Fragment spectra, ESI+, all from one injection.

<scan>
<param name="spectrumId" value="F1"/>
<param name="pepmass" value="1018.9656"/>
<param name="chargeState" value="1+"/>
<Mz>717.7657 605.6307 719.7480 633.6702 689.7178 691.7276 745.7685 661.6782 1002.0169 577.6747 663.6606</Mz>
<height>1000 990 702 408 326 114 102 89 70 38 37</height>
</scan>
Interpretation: Ion formula probably C65H128NO6+. Observed at 4493 s.

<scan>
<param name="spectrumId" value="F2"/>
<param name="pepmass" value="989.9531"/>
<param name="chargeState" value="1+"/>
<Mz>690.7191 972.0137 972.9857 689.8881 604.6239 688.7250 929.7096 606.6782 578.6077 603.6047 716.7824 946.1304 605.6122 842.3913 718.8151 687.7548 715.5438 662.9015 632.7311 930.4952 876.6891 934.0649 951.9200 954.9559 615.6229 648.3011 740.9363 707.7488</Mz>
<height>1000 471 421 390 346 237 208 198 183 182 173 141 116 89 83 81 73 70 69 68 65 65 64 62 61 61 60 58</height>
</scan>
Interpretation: Ion formula probably C63H125N2O5+. This ion alone may not settle the call. Observed at 4494 s.

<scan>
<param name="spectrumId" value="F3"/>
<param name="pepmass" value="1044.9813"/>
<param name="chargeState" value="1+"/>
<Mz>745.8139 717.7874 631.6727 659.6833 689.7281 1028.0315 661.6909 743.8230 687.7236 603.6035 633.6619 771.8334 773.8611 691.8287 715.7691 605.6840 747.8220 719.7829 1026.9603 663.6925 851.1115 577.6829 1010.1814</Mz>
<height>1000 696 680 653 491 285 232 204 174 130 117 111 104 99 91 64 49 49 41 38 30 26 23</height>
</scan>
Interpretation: Ion formula probably C67H130NO6+. Observed at 4495 s.

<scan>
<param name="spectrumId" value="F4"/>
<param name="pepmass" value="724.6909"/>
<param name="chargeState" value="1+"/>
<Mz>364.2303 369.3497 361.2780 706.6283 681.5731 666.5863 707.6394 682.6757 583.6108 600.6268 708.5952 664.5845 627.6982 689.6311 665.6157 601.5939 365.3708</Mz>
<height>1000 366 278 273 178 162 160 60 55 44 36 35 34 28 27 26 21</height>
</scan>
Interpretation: Ion formula probably C49H90NO2+. Observed at 4499 s.

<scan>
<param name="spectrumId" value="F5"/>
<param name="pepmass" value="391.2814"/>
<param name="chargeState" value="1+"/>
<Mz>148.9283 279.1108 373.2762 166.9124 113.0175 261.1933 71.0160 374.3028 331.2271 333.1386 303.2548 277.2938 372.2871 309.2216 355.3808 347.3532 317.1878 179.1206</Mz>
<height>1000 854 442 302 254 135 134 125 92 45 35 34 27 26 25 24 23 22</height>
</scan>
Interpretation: Ion formula probably C24H39O4+. Much of the strong signal is not assigned to this ion. Observed at 4503 s.

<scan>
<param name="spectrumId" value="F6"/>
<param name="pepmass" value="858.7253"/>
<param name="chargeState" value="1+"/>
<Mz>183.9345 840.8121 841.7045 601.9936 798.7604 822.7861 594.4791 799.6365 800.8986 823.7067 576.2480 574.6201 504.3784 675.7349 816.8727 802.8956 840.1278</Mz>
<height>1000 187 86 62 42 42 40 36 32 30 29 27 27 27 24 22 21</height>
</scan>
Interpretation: Ion formula probably C50H101NO7P+. This scan alone may not settle the call. Observed at 4504 s.

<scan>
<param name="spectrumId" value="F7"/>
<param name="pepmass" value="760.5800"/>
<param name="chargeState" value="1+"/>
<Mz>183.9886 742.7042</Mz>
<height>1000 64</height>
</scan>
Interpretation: The ion is C42H83NO8P+. This scan alone may not settle the call. Observed at 4508 s.

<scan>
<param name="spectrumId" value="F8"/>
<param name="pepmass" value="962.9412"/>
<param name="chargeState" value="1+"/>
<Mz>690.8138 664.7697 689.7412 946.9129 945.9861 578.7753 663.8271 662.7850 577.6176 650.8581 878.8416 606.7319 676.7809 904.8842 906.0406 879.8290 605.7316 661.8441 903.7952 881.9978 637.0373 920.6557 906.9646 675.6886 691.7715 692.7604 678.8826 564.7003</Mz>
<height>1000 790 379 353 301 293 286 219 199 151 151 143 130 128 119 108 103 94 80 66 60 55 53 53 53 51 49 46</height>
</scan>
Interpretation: Ion formula probably C62H124NO5+. This scan alone may not settle the call. Observed at 4509 s.

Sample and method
Species: Homo sapiens
Instrument: LTQ Orbitrap Velos
Study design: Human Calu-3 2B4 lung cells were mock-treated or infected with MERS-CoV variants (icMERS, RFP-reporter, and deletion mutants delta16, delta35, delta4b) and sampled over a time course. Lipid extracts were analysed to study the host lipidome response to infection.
Run details: material: Calu-3 2B4 cells; time: 12 hours; method: lipidomics, positive mode; treatment: MERS-CoV delta35 mutant infection
Project: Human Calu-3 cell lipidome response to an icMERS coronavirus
